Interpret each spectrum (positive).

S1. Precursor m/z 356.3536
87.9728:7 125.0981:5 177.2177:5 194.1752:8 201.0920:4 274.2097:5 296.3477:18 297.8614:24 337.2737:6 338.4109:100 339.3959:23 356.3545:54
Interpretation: Tentative composition C22H46NO2+. Some main peaks are unassigned, so the spectrum may be mixed. It comes off at 1626 s.

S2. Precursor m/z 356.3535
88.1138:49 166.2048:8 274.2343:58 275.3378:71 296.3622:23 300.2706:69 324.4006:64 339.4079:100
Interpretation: Tentative composition C22H46NO2+. Some main peaks are unassigned, so the spectrum may be mixed. It comes off at 1608 s.

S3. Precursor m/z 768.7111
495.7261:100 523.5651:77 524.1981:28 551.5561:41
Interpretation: Tentative composition C47H94NO6+. Some main peaks are unassigned, so the spectrum may be mixed. It comes off at 1638 s.

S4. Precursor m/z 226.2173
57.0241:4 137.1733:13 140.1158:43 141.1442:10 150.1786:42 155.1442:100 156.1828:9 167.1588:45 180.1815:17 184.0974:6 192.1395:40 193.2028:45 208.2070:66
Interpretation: Tentative composition C14H28NO+. Some main peaks are unassigned, so the spectrum may be mixed. It comes off at 1616 s.

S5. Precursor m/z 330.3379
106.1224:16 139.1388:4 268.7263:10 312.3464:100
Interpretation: Tentative composition C20H44NO2+. Some main peaks are unassigned, so the spectrum may be mixed. It comes off at 1628 s.

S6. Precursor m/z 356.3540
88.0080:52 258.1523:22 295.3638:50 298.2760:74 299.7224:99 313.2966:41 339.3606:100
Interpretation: Ion formula C22H46NO2+; adduct and structure open. It comes off at 1616 s.

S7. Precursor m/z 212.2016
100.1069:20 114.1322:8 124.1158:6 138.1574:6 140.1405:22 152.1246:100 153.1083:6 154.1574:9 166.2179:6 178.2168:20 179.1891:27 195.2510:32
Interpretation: Tentative composition C13H26NO+. A better scan would help confirm this. Some main peaks are unassigned, so the spectrum may be mixed. It comes off at 1614 s.

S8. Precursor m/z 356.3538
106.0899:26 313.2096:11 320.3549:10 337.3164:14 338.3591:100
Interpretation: Tentative composition C22H46NO2+. Some main peaks are unassigned, so the spectrum may be mixed. It comes off at 1643 s.

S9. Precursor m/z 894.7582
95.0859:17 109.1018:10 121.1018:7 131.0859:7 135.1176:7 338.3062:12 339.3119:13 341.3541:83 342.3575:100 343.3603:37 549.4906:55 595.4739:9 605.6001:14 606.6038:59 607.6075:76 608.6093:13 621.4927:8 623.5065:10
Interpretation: Ion formula C57H100NO6+; adduct and structure open. It comes off at 1621 s.

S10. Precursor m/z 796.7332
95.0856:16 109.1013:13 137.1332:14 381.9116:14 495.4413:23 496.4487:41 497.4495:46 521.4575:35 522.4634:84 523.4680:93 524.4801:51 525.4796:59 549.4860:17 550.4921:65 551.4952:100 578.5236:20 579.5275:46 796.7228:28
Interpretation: Tentative composition C49H96NO6+. The selected precursor is its M+2 isotope peak. It comes off at 1640 s.

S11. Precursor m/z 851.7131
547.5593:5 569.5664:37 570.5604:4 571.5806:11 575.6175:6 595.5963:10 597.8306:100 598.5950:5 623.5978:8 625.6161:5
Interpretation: Ion formula C53H96NaO6+; adduct and structure open. A better scan would help confirm this. Some main peaks are unassigned, so the spectrum may be mixed. It comes off at 1642 s.

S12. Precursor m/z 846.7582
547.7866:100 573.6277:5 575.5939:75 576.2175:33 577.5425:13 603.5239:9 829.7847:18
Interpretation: Ion formula C53H100NO6+; adduct and structure open. A better scan would help confirm this. Some main peaks are unassigned, so the spectrum may be mixed. It comes off at 1637 s.

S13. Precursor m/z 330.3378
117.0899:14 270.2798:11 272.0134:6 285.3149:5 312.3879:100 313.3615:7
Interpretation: Ion C20H44NO2+, likely [M+NH4]+ of C20H40O2; structure open. Some main peaks are unassigned, so the spectrum may be mixed. It comes off at 1610 s.

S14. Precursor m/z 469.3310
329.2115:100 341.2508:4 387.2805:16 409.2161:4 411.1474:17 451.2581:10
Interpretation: Tentative composition C28H46NaO4+. It comes off at 1617 s.

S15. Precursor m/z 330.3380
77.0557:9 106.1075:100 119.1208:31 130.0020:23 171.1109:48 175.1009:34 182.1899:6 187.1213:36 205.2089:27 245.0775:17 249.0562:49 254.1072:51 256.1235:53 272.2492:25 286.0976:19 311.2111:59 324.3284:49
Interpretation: Tentative composition C20H44NO2+. Some main peaks are unassigned, so the spectrum may be mixed. It comes off at 1619 s.

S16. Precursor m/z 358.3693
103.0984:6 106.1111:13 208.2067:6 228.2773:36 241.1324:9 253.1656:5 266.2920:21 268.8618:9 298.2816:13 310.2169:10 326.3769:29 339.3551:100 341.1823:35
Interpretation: Tentative composition C22H48NO2+. It comes off at 1631 s.

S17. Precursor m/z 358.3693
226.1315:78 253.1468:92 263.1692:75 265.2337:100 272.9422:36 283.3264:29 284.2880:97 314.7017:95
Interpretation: Tentative composition C22H48NO2+. It comes off at 1621 s.

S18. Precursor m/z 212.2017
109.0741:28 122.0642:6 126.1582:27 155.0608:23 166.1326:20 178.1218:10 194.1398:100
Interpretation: Tentative composition C13H26NO+. Some main peaks are unassigned, so the spectrum may be mixed. It comes off at 1633 s.

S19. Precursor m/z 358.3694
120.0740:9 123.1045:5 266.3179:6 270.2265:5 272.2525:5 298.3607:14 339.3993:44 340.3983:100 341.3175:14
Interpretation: Tentative composition C22H48NO2+. A better scan would help confirm this. It comes off at 1639 s.

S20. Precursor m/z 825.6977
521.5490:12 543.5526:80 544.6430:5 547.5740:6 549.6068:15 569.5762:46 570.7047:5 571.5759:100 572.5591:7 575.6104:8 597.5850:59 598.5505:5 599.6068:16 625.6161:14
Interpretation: Ion formula C51H94NaO6+; adduct and structure open. A better scan would help confirm this. It comes off at 1639 s.

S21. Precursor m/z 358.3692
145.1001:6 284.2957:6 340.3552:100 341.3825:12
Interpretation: Tentative composition C22H48NO2+. It comes off at 1612 s.

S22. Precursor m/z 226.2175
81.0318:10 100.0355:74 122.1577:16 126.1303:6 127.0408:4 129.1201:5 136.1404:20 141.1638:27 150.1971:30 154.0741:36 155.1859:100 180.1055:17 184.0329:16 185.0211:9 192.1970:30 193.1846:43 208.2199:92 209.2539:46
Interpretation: Tentative composition C14H28NO+. A better scan would help confirm this. Some main peaks are unassigned, so the spectrum may be mixed. It comes off at 1607 s.

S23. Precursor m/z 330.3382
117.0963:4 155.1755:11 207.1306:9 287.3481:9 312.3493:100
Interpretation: Tentative composition C20H44NO2+. Some main peaks are unassigned, so the spectrum may be mixed. It comes off at 1637 s.

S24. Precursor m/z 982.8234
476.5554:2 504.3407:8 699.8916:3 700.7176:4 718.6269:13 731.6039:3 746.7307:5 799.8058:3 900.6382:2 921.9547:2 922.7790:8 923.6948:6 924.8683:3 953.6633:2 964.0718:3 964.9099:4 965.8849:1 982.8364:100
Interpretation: Ion formula C58H113NO8P+; adduct and structure open. This ion alone may not settle the call. It comes off at 1635 s.

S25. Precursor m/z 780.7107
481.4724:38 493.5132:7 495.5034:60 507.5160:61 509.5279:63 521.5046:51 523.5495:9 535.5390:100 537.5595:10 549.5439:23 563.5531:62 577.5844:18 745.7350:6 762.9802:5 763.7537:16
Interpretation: Ion formula C48H94NO6+; adduct and structure open. A better scan would help confirm this. It comes off at 1622 s.

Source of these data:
Organism or sample type: Homo sapiens
MS platform: LTQ Orbitrap Velos
Study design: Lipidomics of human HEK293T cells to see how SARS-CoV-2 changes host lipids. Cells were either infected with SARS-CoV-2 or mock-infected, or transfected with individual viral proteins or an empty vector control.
Material: cells
Strain: HEK293T
Time: 48 h
Treatment: viral protein orf7a plasmid
Data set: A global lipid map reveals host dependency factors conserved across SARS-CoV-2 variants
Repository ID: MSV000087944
